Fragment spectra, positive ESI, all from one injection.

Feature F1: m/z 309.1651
ions = [(84.079, 100.0, "C5H10N+"), (170.062, 79.5, "C4H12NO6+"), (128.069, 72.2, "C6H10NO2+"), (130.085, 54.3, "C6H12NO2+"), (225.122, 53.8, "C11H17N2O3+ (loss of CH8O4)"), (114.053, 45.8, "C5H8NO2+"), (226.069, 44.5), (98.974, 40.5), (122.068, 36.6), (112.110, 34.4, "C7H14N+"), (130.049, 33.4, "C5H8NO3+"), (216.121, 31.6, "C10H18NO4+ (loss of C2H7NO3)"), (274.091, 30.3), (84.041, 30.2)]
What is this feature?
Tentative composition C12H25N2O7+. This spectrum alone may not be enough to confirm it. Eluted at 0.2 min.
Possible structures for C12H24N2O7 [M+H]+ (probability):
- fructosyl-lysine, NC(CCCCNCC(=O)C(O)C(O)C(O)CO)C(=O)O: 0.14
- something else: 0.86

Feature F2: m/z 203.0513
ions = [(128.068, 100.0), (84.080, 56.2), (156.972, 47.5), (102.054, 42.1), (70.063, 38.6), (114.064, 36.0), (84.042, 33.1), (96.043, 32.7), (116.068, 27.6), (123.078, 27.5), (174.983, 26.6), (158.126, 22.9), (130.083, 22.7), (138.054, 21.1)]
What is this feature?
No annotation. Eluted at 0.2 min.

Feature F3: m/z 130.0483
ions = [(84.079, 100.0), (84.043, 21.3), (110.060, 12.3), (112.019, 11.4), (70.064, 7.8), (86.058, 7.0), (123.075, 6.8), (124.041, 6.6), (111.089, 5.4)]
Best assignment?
Neutral losses: CH2O2 to 84.043. By mass alone: 86.058 C4H8NO+, 70.064 C4H8N+. Eluted at 0.2 min.

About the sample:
Organism or sample type: Mus musculus
Instrument: maXis
Run details: time: day 9 of C21; material: feces; treatment: activating DREADD virus with C21; genotype: TH-Cre
MassIVE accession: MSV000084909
